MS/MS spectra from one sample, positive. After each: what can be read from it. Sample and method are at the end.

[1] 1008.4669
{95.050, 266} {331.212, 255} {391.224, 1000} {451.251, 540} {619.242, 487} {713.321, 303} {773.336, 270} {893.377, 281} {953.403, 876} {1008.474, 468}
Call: Ion formula probably C46H74NO23+. Another ion of the same compound would help confirm this. Retention 5.2 min.

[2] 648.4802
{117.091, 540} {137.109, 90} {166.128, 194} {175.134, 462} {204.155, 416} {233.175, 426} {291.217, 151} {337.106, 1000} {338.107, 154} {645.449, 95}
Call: By mass alone: 117.091 C6H13O2+. No formula scored well. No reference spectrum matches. Retention 7.8 min.

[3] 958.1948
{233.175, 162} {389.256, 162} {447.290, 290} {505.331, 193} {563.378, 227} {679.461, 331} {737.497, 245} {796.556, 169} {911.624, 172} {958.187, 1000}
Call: No formula scored well. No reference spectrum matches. Retention 9.7 min.

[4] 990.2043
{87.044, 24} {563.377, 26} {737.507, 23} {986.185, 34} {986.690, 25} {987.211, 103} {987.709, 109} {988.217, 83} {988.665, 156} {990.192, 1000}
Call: No formula scored well. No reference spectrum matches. Retention 10.1 min.

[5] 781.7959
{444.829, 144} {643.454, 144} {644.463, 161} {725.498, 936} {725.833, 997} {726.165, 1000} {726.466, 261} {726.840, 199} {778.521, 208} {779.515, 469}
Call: No formula scored well. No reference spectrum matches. Retention 10.9 min.

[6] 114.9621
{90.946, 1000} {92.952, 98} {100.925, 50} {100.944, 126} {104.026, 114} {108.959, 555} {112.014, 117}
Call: Likely inorganic or metal-containing ion. Estimated probability 0.80. Retention 11.7 min.

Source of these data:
Organism or sample type: Homo sapiens
Acquired on: maXis
Material: feces
Data set: Danone fermentation study
